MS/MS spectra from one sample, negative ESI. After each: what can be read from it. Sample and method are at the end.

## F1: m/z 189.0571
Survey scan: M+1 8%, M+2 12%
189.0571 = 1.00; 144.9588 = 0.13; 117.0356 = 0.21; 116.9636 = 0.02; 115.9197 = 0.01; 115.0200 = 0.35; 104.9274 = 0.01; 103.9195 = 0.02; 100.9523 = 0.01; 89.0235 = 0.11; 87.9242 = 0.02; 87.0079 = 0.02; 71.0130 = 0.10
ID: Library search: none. Formula: undetermined. Retention 0.9 min. Energy setting: 57.

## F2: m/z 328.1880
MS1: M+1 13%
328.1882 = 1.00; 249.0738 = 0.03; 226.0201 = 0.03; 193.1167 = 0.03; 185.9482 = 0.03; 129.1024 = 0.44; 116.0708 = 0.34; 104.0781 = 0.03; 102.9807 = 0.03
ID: Composition C15H26N3O5-; not identified further. A better scan would help confirm this. Estimated probability 0.92. Retention 0.9 min. Energy setting: 57.
Peak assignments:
  116.0708: C5H10NO2-
  129.1024: C6H13N2O- (C9H13NO4 lost)
  193.1167: C7H17N2O4- (C8H9NO lost)
  328.1882: C15H26N3O5- (precursor)

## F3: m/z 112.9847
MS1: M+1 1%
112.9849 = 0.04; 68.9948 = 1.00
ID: Likely Trifluoroacetic acid, O=C(O)C(F)(F)F (C2HF3O2, [M-H]-). Class: Carboxylic acids and derivatives. A better scan would help confirm this. Estimated probability 0.77. Retention 0.9 min. Energy setting: 57.
Chance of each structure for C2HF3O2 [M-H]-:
  Trifluoroacetic acid, O=C(O)C(F)(F)F, p=0.77
  not listed, p=0.23
Peak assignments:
  68.9948: CF3- (CO2 lost)
  112.9849: C2F3O2- (precursor)

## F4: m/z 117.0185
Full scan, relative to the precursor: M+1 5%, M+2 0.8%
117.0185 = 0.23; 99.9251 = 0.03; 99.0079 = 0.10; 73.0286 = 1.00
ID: Likely Succinic acid, O=C(O)CCC(=O)O (C4H6O4, [M-H]-). Estimated probability 0.72. Retention 0.9 min. Energy setting: 57.
Chance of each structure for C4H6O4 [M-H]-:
  Succinic acid, O=C(O)CCC(=O)O, p=0.72
  not listed, p=0.28
Peak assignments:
  73.0286: C3H5O2- (CO2 lost)
  99.0079: C4H3O3- (H2O lost)
  117.0185: C4H5O4- (precursor)

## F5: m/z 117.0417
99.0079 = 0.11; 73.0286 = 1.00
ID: Best ion formula, uncertain: C2H5N4O2-. A better scan would help confirm this. Estimated probability 0.75. The spectrum may be mixed. Retention 0.9 min. Energy setting: 57.
Chance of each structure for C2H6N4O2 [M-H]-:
  Biurea, NC(=O)NNC(N)=O, p=0.18
  not listed, p=0.82

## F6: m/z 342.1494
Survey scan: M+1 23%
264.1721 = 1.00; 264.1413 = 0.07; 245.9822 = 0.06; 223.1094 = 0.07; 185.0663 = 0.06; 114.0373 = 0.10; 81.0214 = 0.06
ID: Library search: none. Candidate ion formulas, none certain: C15H24N3O4S-, score 0.17. Retention 0.9 min. Energy setting: 57.

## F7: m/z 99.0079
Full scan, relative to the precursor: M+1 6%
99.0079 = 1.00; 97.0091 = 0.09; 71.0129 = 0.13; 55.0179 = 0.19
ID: Ion C4H3O3-, likely [M-H]- of C4H4O3; structure open. Estimated probability 0.82. Retention 0.9 min. Energy setting: 57.
Chance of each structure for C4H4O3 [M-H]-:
  Succinic anhydride, O=C1CCC(=O)O1, p=0.41
  3-acetyloxiran-2-one, CC(=O)C1OC1=O, p=0.06
  not listed, p=0.53
Peak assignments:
  55.0179: C3H3O- (CO2 lost)
  71.0129: C3H3O2- (CO lost)
  99.0079: C4H3O3- (precursor)

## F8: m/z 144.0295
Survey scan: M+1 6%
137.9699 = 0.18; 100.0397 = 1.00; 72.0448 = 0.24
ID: Ion C5H6NO4-, likely [M-H]- of C5H7NO4; structure open. Estimated probability 0.79. Retention 1.0 min. Energy setting: 57.
Chance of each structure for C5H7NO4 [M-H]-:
  4-oxoglutaramic acid, NC(=O)C(=O)CCC(=O)O, p=0.14
  2-(aminomethylidene)butanedioic acid, NC=C(CC(=O)O)C(=O)O, p=0.07
  not listed, p=0.79
Peak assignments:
  72.0448: C3H6NO- (C2O3 lost)
  100.0397: C4H6NO2- (CO2 lost)

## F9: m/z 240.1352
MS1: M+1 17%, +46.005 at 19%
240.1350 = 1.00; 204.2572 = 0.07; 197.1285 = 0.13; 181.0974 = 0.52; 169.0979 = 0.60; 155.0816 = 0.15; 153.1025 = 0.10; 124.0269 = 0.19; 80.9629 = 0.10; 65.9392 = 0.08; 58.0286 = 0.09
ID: [M-H]- of C11H19N3O3; a weak lead is CC(C)CC1NC(=O)C(CCC(N)=O)NC1=O or something close to it. Class: Carboxylic acids and derivatives. Estimated probability 0.53. Retention 1.0 min. Energy setting: 57.
Chance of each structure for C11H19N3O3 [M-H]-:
  CC(C)CC1NC(=O)C(CCC(N)=O)NC1=O, p=0.53
  3-(5-butan-2-yl-3,6-dioxopiperazin-2-yl)propanamide, CCC(C)C1NC(=O)C(CCC(N)=O)NC1=O (in silico), p=0.03
  not listed, p=0.44
Peak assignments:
  58.0286: C2H4NO- (C9H14N2O2 lost)
  153.1025: C8H13N2O- (C3H5NO2 lost)
  155.0816: C7H11N2O2- (C4H7NO lost)
  169.0979: C8H13N2O2- (C3H5NO lost)
  181.0974: C9H13N2O2- (C2H5NO lost)
  197.1285: C10H17N2O2- (HNCO lost)
  240.1350: C11H18N3O3- (precursor)

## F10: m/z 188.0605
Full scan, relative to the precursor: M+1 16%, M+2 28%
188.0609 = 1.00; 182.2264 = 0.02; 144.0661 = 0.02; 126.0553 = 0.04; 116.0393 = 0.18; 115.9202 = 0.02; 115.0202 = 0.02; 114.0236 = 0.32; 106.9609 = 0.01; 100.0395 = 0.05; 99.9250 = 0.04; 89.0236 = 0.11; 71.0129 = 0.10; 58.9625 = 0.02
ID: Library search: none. Formula: undetermined. Retention 1.0 min. Energy setting: 57.

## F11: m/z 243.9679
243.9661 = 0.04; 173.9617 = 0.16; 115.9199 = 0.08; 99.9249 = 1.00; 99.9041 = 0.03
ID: Likely inorganic or metal-containing ion. Estimated probability 0.80. Retention 1.0 min. Energy setting: 57.

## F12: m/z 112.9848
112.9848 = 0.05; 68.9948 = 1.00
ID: Likely Trifluoroacetic acid, O=C(O)C(F)(F)F (C2HF3O2, [M-H]-). Class: Carboxylic acids and derivatives. A better scan would help confirm this. Estimated probability 0.77. Retention 1.0 min. Energy setting: 57.
Chance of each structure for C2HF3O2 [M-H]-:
  Trifluoroacetic acid, O=C(O)C(F)(F)F, p=0.77
  not listed, p=0.23
Peak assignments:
  68.9948: CF3- (CO2 lost)
  112.9848: C2F3O2- (precursor)

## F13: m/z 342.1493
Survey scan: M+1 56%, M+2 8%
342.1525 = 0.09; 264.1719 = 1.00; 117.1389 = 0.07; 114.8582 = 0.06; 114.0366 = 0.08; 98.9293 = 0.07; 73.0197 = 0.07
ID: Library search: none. Formula: undetermined. Retention 1.0 min. Energy setting: 57.

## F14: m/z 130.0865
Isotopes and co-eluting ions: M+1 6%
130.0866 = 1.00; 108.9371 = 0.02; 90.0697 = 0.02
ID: Best ion formula, uncertain: C6H12NO2-. A better scan would help confirm this. Retention 1.0 min. Energy setting: 57.

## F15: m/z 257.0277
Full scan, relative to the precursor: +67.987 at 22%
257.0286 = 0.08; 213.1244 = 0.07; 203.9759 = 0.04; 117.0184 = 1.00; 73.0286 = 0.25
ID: Best ion formula, uncertain: C10H9O8-. Estimated probability 0.71. Retention 1.0 min. Energy setting: 57.
Peak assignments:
  73.0286: C3H5O2- (C7H4O6 lost)
  117.0184: C4H5O4- (C6H4O4 lost)
  257.0286: C10H9O8- (precursor)

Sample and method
MS platform: Thermo Q Exactive HF hybrid Orbitrap
Run details: run type: medium control; material: bacterial growth medium; medium: Brain Heart Infusion; dose: 20 µM; factor: Mecillinam; chromatography: HILIC; ACQUITY UPLC BEH Amide (150 x 2.1mm,1.7um)
Dataset: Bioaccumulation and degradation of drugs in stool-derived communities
